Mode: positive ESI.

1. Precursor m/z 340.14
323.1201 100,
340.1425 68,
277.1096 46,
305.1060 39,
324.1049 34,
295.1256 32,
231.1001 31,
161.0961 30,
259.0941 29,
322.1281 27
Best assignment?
Not annotated. It comes off at 2.5 min.

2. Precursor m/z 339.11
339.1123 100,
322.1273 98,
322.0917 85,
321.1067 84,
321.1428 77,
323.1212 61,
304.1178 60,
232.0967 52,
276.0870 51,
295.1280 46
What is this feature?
Unassigned. It comes off at 2.5 min.

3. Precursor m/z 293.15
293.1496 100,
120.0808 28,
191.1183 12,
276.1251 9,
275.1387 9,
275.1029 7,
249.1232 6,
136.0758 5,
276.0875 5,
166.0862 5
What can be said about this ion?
By mass alone: 136.0758 C8H10NO+, 120.0808 C8H10N+. Possible markers: 136.0758 (tyrosine immonium), 120.0808 (phenylalanine immonium). It comes off at 2.4 min.

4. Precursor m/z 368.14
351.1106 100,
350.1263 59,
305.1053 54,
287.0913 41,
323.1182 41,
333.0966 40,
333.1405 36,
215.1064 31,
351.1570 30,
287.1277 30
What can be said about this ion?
Unknown. It comes off at 2.7 min.

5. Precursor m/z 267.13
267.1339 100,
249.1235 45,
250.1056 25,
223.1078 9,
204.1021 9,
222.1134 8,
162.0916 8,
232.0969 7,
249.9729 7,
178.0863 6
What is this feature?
Likely calcium adduct ion: CaC10H27O3S+. Estimated probability 0.57. It comes off at 2.3 min.

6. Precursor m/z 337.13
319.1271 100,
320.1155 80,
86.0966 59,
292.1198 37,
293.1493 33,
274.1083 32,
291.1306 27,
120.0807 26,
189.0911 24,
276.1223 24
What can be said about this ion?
Reads as metal adduct ion. Estimated probability 0.65. It comes off at 2.5 min.

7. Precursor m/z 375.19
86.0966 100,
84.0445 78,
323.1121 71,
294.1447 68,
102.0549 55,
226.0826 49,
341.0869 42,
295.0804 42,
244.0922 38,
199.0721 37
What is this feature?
By mass alone: 102.0549 C4H8NO2+, 86.0966 C5H12N+, 84.0445 C4H6NO+. Possible markers: 86.0966 (leucine or isoleucine immonium), 84.0445 (glutamate or glutamine fragment). It comes off at 2.4 min.

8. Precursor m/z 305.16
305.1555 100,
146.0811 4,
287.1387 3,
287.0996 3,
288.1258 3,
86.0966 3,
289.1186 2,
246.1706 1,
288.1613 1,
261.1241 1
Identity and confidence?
By mass alone: 146.0811 C6H12NO3+, 86.0966 C5H12N+. Possible markers: 86.0966 (leucine or isoleucine immonium). It comes off at 2.6 min.

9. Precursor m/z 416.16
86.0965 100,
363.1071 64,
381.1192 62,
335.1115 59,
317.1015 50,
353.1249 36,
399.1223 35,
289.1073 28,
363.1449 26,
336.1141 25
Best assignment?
By mass alone: 86.0965 C5H12N+. Possible markers: 86.0965 (leucine or isoleucine immonium). It comes off at 2.7 min.

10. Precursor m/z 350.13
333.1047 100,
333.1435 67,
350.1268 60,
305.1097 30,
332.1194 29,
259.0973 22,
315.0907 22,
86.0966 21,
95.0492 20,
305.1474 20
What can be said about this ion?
By mass alone: 95.0492 C6H7O+, 86.0966 C5H12N+. Possible markers: 86.0966 (leucine or isoleucine immonium). It comes off at 2.4 min.

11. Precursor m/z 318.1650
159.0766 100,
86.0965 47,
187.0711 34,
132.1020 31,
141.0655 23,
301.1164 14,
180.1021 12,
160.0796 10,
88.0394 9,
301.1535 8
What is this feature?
By mass alone: 159.0766 C6H11N2O3+, 141.0655 C6H9N2O2+, 132.1020 C6H14NO2+, 88.0394 C3H6NO2+, 86.0965 C5H12N+. Possible markers: 86.0965 (leucine or isoleucine immonium). It comes off at 2.5 min.

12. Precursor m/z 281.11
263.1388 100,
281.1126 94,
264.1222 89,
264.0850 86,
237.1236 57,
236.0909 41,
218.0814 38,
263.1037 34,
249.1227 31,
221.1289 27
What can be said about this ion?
No annotation. It comes off at 2.4 min.

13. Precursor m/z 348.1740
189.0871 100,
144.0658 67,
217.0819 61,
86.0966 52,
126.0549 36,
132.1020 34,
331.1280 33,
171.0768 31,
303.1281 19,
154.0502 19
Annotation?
By mass alone: 144.0658 C6H10NO3+, 132.1020 C6H14NO2+, 126.0549 C6H8NO2+, 86.0966 C5H12N+. Possible markers: 86.0966 (leucine or isoleucine immonium). It comes off at 2.4 min.

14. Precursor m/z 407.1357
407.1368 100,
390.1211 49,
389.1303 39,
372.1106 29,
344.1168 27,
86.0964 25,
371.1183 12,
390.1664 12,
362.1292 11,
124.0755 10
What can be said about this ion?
By mass alone: 124.0755 C7H10NO+, 86.0964 C5H12N+. Possible markers: 86.0964 (leucine or isoleucine immonium). It comes off at 2.3 min.

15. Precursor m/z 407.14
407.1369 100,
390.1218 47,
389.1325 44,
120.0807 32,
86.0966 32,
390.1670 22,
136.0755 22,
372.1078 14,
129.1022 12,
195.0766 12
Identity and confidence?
By mass alone: 136.0755 C8H10NO+, 129.1022 C6H13N2O+, 120.0807 C8H10N+, 86.0966 C5H12N+. Possible markers: 136.0755 (tyrosine immonium), 120.0807 (phenylalanine immonium), 86.0966 (leucine or isoleucine immonium). It comes off at 2.4 min.

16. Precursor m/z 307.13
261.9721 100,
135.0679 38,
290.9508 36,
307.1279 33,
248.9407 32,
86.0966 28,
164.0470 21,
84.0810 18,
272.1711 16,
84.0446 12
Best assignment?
By mass alone: 86.0966 C5H12N+, 84.0810 C5H10N+, 84.0446 C4H6NO+. Possible markers: 86.0966 (leucine or isoleucine immonium), 84.0810 (lysine or pipecolate immonium). It comes off at 2.6 min.

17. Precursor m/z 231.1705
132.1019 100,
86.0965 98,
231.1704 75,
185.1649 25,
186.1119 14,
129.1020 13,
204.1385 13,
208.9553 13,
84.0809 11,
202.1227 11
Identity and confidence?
By mass alone: 132.1019 C6H14NO2+, 86.0965 C5H12N+, 84.0809 C5H10N+. Possible markers: 86.0965 (leucine or isoleucine immonium). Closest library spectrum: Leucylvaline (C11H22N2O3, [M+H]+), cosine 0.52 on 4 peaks; too weak to name it. It comes off at 2.7 min.

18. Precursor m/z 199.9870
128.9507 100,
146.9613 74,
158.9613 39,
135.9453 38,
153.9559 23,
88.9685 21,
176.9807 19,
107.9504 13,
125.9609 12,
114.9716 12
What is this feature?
Reads as inorganic or metal-containing ion. Estimated probability 0.80. It comes off at 2.3 min.

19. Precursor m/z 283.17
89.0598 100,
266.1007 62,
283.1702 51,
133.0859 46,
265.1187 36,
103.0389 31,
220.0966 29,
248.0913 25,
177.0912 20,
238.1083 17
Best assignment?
By mass alone: 133.0859 C6H13O3+, 89.0598 C4H9O2+. Possible markers: 133.0859 (polyethylene glycol unit), 89.0598 (polyethylene glycol unit). It comes off at 2.6 min.

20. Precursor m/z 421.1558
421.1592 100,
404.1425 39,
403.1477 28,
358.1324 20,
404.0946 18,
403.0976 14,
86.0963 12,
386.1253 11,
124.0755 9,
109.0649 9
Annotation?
By mass alone: 124.0755 C7H10NO+, 109.0649 C7H9O+, 86.0963 C5H12N+. Possible markers: 86.0963 (leucine or isoleucine immonium). It comes off at 2.6 min.

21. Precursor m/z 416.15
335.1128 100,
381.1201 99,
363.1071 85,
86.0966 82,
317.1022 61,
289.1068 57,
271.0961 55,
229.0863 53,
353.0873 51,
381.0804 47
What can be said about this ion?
Reads as metal adduct ion. Estimated probability 0.60. It comes off at 2.3 min.

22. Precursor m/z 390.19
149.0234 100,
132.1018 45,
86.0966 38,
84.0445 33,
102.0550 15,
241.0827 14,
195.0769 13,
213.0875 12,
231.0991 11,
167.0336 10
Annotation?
By mass alone: 132.1018 C6H14NO2+, 102.0550 C4H8NO2+, 86.0966 C5H12N+, 84.0445 C4H6NO+. Possible markers: 86.0966 (leucine or isoleucine immonium), 84.0445 (glutamate or glutamine fragment). It comes off at 2.7 min.

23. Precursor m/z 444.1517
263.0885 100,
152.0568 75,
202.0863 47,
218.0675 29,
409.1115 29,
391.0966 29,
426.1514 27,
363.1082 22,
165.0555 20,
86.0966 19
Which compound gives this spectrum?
By mass alone: 86.0966 C5H12N+. Possible markers: 86.0966 (leucine or isoleucine immonium). It comes off at 2.5 min.

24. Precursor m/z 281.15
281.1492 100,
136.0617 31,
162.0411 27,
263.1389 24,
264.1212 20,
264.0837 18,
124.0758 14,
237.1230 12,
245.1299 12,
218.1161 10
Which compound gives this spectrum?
By mass alone: 136.0617 C5H6N5+, 124.0758 C7H10NO+. Possible markers: 136.0617 (protonated adenine). It comes off at 2.5 min.

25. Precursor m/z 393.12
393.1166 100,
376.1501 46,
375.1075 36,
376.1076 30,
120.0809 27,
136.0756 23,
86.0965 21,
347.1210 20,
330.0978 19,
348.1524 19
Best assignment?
By mass alone: 136.0756 C8H10NO+, 120.0809 C8H10N+, 86.0965 C5H12N+. Possible markers: 136.0756 (tyrosine immonium), 120.0809 (phenylalanine immonium), 86.0965 (leucine or isoleucine immonium). It comes off at 2.4 min.

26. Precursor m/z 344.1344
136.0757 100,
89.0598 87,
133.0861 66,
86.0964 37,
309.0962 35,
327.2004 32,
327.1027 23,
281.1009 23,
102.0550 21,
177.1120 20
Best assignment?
By mass alone: 136.0757 C8H10NO+, 133.0861 C6H13O3+, 102.0550 C4H8NO2+, 89.0598 C4H9O2+, 86.0964 C5H12N+. Possible markers: 136.0757 (tyrosine immonium), 133.0861 (polyethylene glycol unit), 89.0598 (polyethylene glycol unit). It comes off at 2.6 min.

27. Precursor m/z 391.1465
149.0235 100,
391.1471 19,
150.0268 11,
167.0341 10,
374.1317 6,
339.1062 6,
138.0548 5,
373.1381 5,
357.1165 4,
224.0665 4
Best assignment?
Not annotated. It comes off at 2.6 min.

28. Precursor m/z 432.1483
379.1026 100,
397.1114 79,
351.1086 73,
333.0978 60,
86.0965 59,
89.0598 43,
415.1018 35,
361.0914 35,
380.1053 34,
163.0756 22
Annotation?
By mass alone: 89.0598 C4H9O2+, 86.0965 C5H12N+. Possible markers: 89.0598 (polyethylene glycol unit), 86.0965 (leucine or isoleucine immonium). It comes off at 2.4 min.

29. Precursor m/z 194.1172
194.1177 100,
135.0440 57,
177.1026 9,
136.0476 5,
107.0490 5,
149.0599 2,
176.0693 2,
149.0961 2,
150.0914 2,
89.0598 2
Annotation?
By mass alone: 107.0490 C7H7O+. It comes off at 2.7 min.

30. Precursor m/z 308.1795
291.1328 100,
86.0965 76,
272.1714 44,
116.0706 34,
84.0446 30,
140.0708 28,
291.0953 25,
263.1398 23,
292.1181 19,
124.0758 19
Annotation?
By mass alone: 124.0758 C7H10NO+, 86.0965 C5H12N+, 84.0446 C4H6NO+. Possible markers: 86.0965 (leucine or isoleucine immonium), 84.0446 (glutamate or glutamine fragment). It comes off at 2.7 min.

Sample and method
Source given for the study: environmental samples
Instrument: Q Exactive
Study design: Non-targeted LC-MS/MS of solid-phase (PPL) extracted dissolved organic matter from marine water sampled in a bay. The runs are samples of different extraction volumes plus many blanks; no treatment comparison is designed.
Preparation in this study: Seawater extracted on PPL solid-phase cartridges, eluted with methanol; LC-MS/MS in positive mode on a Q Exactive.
Material: seawater dissolved organic matter
Method: positive mode
Extract: PPL solid-phase extraction
Data set: Marine DOM Hawaii K-Bay Survey
